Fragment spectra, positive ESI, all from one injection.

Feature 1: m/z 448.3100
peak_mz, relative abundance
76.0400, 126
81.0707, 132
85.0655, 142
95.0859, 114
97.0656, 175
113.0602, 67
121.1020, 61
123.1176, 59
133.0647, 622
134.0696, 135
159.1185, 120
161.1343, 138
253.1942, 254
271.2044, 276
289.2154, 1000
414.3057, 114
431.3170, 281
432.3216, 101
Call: Fragments with one fitting formula: 123.1176 C9H15+, 121.1020 C9H13+, 113.0602 C6H9O2+, 97.0656 C6H9O+, 95.0859 C7H11+, 85.0655 C5H9O+, 81.0707 C6H9+, 76.0400 C2H6NO2+. RT = 4.5 min

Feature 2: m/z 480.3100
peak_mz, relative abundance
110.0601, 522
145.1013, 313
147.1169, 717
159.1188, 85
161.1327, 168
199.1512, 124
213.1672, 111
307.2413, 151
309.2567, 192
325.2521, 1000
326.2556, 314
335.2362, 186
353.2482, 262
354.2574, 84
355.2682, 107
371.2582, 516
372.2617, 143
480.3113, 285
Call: C30H42NO4+; most likely C30H41NO4 as [M+H]+. No structure assigned. (p = 0.76). RT = 4.4 min.
Peaks: 480.3113 = C30H42NO4+ (precursor) | 371.2582 = C24H35O3+ | 353.2482 = C24H33O2+ | 335.2362 = C24H31O+ | 325.2521 = C23H33O+ | 309.2567 = C23H33+ | 307.2413 = C23H31+ | 161.1327 = C12H17+ | 147.1169 = C11H15+ | 145.1013 = C11H13+ | 110.0601 = C6H8NO+
Possible structures for C30H41NO4 [M+H]+ (probability): CC(CCC(=O)Nc1ccc(O)cc1)C1CCC2C3CCC4CC(=O)CCC4(C)C3CC(=O)C12C (in silico) (9%) | CC(CCC(=O)Nc1ccccc1O)C1CCC2C3CCC4CC(=O)CCC4(C)C3CC(=O)C12C (in silico) (6%) | something else (85%)

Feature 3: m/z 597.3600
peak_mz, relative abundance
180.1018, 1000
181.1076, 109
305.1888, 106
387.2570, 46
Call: Tentatively Stercobilinogen, CCC1C(=O)NC(Cc2[nH]c(Cc3[nH]c(CC4NC(=O)C(C)C4CC)c(C)c3CCC(=O)O)c(CCC(=O)O)c2C)C1C (C33H48N4O6, [M+H]+). Class: Tetrapyrroles and derivatives. (p = 0.70). RT = 4.5 min.
Peaks: 305.1888 = C22H25O+ | 180.1018 = C10H14NO2+
Possible structures for C33H48N4O6 [M+H]+ (probability): Stercobilinogen, CCC1C(=O)NC(Cc2[nH]c(Cc3[nH]c(CC4NC(=O)C(C)C4CC)c(C)c3CCC(=O)O)c(CCC(=O)O)c2C)C1C (70%) | something else (30%)

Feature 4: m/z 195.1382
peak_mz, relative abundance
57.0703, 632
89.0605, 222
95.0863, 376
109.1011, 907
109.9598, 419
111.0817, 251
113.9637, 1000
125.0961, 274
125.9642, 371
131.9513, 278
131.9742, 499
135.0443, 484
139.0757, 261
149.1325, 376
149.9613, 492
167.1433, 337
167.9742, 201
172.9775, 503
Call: Ion formula C12H19O2+; adduct and structure open. RT = 4.5 min

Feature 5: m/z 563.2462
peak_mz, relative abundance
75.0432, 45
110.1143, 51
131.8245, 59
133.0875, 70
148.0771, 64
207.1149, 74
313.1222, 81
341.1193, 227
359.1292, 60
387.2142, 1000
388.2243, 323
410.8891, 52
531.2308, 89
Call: Tentative composition C27H40NaO11+. (p = 0.78). RT = 4.0 min.
Peaks: 387.2142 = C21H32NaO5+ | 359.1292 = C14H24NaO9+ | 341.1193 = C14H22NaO8+ | 75.0432 = C3H7O2+

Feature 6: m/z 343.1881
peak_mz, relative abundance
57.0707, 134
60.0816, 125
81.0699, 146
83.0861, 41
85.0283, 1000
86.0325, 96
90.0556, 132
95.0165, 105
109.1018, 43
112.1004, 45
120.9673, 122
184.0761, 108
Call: Tentative composition C21H27O4+. This spectrum alone may not be enough to confirm it. (p = 0.59). RT = 4.1 min.
Peaks: 109.1018 = C8H13+ | 85.0283 = C4H5O2+ | 83.0861 = C6H11+ | 81.0699 = C6H9+ | 57.0707 = C4H9+
Possible structures for C21H26O4 [M+H]+ (probability): Septeremophilane F, CCC(C)C=CC=CC(=O)OC1C=CC2=CC(=O)C(O)=CC2(C)C1C (35%) | something else (65%)

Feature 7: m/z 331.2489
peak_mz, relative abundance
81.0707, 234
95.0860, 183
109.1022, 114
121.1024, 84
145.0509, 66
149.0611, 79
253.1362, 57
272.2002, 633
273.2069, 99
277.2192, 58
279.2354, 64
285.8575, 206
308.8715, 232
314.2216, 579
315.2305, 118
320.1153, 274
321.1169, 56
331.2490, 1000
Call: Tentative composition C18H35O5+. A better scan would help confirm this. RT = 4.3 min

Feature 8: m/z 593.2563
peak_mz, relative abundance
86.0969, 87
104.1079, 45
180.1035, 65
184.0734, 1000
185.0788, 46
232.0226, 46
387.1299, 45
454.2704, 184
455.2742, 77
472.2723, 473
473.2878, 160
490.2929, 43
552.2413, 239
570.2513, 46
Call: Candidate ion formulas, none certain: C30H42KN4O4S+ (90% of fragment height); C33H36F3N4OS+ (90% of fragment height). Top candidate: [M+K]+ of C30H42N4O4S. Assuming C30H42KN4O4S+: main product ions: 472.2723 C28H39KN3O+, 387.1299 C22H24KN2S+, 184.0734 C7H15KNO2+, 104.1079 C5H14NO+, 86.0969 C5H12N+. RT = 4.4 min

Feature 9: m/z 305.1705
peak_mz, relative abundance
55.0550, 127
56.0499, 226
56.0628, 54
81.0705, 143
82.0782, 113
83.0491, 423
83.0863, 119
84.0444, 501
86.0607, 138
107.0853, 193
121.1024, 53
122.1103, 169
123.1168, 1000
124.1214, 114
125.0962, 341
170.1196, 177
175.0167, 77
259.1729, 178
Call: Fragments with one fitting formula: 123.1168 C9H15+, 107.0853 C8H11+, 86.0607 C4H8NO+, 84.0444 C4H6NO+, 83.0863 C6H11+, 81.0705 C6H9+, 56.0499 C3H6N+, 55.0550 C4H7+. Often a marker: 84.0444 (glutamate or glutamine fragment); isomers are possible. Candidate ion formulas, none certain: C13H25N2O6+ (72% of fragment height). RT = 4.0 min

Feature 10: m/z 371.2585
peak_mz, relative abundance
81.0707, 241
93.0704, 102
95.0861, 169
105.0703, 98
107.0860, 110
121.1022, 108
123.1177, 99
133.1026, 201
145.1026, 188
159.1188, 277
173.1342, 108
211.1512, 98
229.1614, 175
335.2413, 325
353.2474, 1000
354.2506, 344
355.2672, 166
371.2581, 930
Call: Ion formula C24H35O3+; adduct and structure open. A better scan would help confirm this. RT = 4.1 min

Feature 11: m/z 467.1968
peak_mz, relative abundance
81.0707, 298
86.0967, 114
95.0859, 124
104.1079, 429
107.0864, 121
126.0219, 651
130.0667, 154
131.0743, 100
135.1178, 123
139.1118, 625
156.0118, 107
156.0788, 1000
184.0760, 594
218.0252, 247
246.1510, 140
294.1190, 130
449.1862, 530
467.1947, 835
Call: Losses from the precursor: H2O to 449.1862. Fragments with one fitting formula: 107.0864 C8H11+, 104.1079 C5H14NO+, 95.0859 C7H11+, 86.0967 C5H12N+, 81.0707 C6H9+. Often a marker: 104.1079 (choline); isomers are possible. RT = 4.5 min

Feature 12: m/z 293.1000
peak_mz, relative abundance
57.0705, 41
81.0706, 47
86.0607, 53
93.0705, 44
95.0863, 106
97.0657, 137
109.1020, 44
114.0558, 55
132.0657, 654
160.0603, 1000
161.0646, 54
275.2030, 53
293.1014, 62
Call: Likely EDTA, O=C(O)CN(CCN(CC(=O)O)CC(=O)O)CC(=O)O (C10H16N2O8, [M+H]+). Class: Carboxylic acids and derivatives. (p = 0.72). RT = 4.5 min.
Peaks: 160.0603 = C6H10NO4+ (piece *CCN(CC(=O)O)CC(=O)O) | 132.0657 = C5H10NO3+ | 114.0558 = C5H8NO2+ | 109.1020 = C8H13+ | 97.0657 = C6H9O+ | 95.0863 = C7H11+ | 93.0705 = C7H9+ | 86.0607 = C4H8NO+ | 81.0706 = C6H9+ | 57.0705 = C4H9+
Possible structures for C10H16N2O8 [M+H]+ (probability): EDTA, O=C(O)CN(CCN(CC(=O)O)CC(=O)O)CC(=O)O (72%) | something else (28%)

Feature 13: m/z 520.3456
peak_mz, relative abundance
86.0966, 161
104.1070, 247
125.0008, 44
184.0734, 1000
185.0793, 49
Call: Fragments with one fitting formula: 104.1070 C5H14NO+, 86.0966 C5H12N+. Often a marker: 104.1070 (choline); isomers are possible. RT = 4.2 min

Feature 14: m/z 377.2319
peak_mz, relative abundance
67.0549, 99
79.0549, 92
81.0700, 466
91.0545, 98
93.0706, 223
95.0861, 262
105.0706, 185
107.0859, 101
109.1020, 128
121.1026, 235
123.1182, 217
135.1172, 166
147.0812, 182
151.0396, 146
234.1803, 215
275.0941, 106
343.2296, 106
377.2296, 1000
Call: Fragments with one fitting formula: 135.1172 C10H15+, 109.1020 C8H13+, 107.0859 C8H11+, 105.0706 C8H9+, 95.0861 C7H11+, 93.0706 C7H9+, 91.0545 C7H7+, 81.0700 C6H9+, 79.0549 C6H7+, 67.0549 C5H7+. Often a marker: 91.0545 (benzyl or tropylium); isomers are possible. RT = 4.0 min

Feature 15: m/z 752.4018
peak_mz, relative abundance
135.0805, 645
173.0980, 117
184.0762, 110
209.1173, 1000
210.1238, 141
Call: C42H58NO11+; most likely C42H54O11 as [M+NH4]+. No structure assigned. Class: Benzene and substituted derivatives. (p = 0.85). RT = 4.6 min.
Peaks: 210.1238 = C12H18O3+• | 209.1173 = C12H17O3+ | 184.0762 = C12H10NO+ | 135.0805 = C9H11O+
Possible structures for C42H54O11 [M+NH4]+ (probability): CC(C)(c1ccc(OCC(O)CO)cc1)c1ccc(OCC(O)COCC(O)COc2ccc(C(C)(C)c3ccc(OCC(O)CO)cc3)cc2)cc1 (in silico) (15%) | CC(C)(c1ccc(OCC(O)CO)cc1)c1ccc(OCC(O)COC(CO)COc2ccc(C(C)(C)c3ccc(OCC(O)CO)cc3)cc2)cc1 (7%) | something else (78%)

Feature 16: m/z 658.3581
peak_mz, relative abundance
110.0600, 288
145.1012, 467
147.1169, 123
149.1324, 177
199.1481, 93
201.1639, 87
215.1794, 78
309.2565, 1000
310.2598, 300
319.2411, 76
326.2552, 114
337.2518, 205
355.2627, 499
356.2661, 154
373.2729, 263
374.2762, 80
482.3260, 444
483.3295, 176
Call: C36H52NO10+; most likely C36H51NO10 as [M+H]+. No structure assigned. (p = 0.78). RT = 4.4 min.
Peaks: 482.3260 = C30H44NO4+ | 373.2729 = C24H37O3+ | 355.2627 = C24H35O2+ | 337.2518 = C24H33O+ | 319.2411 = C24H31+ | 309.2565 = C23H33+ | 215.1794 = C16H23+ | 201.1639 = C15H21+ | 199.1481 = C15H19+ | 149.1324 = C11H17+ | 147.1169 = C11H15+ | 145.1012 = C11H13+ | 110.0600 = C6H8NO+
Possible structures for C36H51NO10 [M+H]+ (probability): CC(CCC(=O)Nc1ccc(OC2OC(C(=O)O)C(O)C(O)C2O)cc1)C1CCC2C3CCC4CC(O)CCC4(C)C3CC(=O)C12C (in silico) (17%) | something else (83%)

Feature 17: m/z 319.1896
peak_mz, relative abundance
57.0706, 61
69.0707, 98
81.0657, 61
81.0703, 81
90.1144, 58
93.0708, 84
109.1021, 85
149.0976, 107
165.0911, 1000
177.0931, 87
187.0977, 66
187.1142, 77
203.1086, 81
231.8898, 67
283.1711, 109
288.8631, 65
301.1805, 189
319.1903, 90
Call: C19H27O4+; most likely C19H26O4 as [M+H]+. No structure assigned. A better scan would help confirm this. (p = 0.84). RT = 4.2 min.
Peaks: 319.1903 = C19H27O4+ (precursor) | 301.1805 = C19H25O3+ (H2O lost) | 165.0911 = C10H13O2+ | 109.1021 = C8H13+ | 93.0708 = C7H9+ | 81.0703 = C6H9+ | 69.0707 = C5H9+ | 57.0706 = C4H9+
Possible structures for C19H26O4 [M+H]+ (probability): Cc1c(C)c2c(c(C)c1O)C=CC(C)(CCCC(C)C(=O)O)O2 (in silico) (10%) | something else (90%)

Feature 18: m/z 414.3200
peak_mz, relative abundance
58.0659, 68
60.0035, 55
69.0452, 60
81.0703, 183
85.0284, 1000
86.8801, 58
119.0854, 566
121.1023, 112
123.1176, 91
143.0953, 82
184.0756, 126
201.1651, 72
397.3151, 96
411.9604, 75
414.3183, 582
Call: Tentative composition C23H44NO5+. (p = 0.59). RT = 4.6 min.
Peaks: 414.3183 = C23H44NO5+ (precursor) | 123.1176 = C9H15+ | 119.0854 = C9H11+ | 85.0284 = C4H5O2+ | 81.0703 = C6H9+ | 58.0659 = C3H8N+

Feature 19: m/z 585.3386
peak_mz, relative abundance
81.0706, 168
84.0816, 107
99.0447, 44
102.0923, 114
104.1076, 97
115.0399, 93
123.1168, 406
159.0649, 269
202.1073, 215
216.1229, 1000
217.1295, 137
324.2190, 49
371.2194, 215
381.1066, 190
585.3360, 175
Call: Tentative composition C29H49N2O10+. (p = 0.58). RT = 4.1 min.
Peaks: 585.3360 = C29H49N2O10+ (precursor) | 371.2194 = C18H31N2O6+ | 216.1229 = C10H18NO4+ | 202.1073 = C9H16NO4+ | 159.0649 = C7H11O4+ | 123.1168 = C9H15+ | 104.1076 = C5H14NO+ | 102.0923 = C5H12NO+ | 99.0447 = C5H7O2+ | 84.0816 = C5H10N+ | 81.0706 = C6H9+

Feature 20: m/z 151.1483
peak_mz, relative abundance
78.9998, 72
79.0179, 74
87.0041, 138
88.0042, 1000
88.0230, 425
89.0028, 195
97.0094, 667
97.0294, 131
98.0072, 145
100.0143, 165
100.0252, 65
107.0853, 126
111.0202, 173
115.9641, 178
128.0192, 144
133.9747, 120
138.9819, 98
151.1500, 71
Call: Tentative composition C11H19+. This spectrum alone may not be enough to confirm it. Much of the strong signal is not assigned to this ion. RT = 4.1 min

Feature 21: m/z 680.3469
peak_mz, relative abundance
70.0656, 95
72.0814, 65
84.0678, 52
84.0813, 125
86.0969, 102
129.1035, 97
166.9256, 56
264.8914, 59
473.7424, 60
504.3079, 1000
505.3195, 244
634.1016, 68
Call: Fragments with one fitting formula: 86.0969 C5H12N+, 84.0813 C5H10N+, 72.0814 C4H10N+, 70.0656 C4H8N+. RT = 4.2 min

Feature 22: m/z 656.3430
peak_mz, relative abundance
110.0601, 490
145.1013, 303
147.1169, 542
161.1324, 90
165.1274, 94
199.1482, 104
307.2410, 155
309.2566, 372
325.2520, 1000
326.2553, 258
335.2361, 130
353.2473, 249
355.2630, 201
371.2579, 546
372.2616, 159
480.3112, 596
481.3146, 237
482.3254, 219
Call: Losses from the precursor: C6H8O6 to 480.3112. Fragments with one fitting formula: 161.1324 C12H17+, 147.1169 C11H15+, 145.1013 C11H13+. Candidate ion formulas, none certain: C36H50NO10+ (91% of fragment height). RT = 4.4 min

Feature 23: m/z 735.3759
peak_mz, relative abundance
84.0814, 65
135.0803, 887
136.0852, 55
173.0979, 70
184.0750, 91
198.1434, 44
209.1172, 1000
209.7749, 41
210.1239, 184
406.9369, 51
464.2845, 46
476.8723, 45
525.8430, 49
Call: Tentative composition C42H55O11+. Another ion of the same compound would help confirm this. (p = 0.78). RT = 4.6 min.
Peaks: 210.1239 = C12H18O3+• | 209.1172 = C12H17O3+ | 135.0803 = C9H11O+

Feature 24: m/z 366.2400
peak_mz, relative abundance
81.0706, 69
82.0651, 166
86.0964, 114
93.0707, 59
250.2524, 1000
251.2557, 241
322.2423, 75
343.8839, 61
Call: C17H37NO5P+; most likely C17H36NO5P as [M+H]+. No structure assigned. RT = 4.6 min

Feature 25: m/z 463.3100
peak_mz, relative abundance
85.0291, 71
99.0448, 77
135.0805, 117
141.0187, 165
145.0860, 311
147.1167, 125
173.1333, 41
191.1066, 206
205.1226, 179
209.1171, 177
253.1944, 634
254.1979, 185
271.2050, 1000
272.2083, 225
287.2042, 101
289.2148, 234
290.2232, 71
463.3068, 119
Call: Fragments with one fitting formula: 147.1167 C11H15+, 145.0860 C7H13O3+, 141.0187 C6H5O4+, 99.0448 C5H7O2+, 85.0291 C4H5O2+. RT = 4.5 min

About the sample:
Sample origin: Homo sapiens
MS platform: Q Exactive
Study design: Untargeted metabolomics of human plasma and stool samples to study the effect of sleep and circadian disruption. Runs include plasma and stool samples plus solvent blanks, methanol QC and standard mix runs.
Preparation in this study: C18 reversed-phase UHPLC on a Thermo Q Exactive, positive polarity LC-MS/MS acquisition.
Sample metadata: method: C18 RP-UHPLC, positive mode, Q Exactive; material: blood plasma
Study: ONR HumanStudy
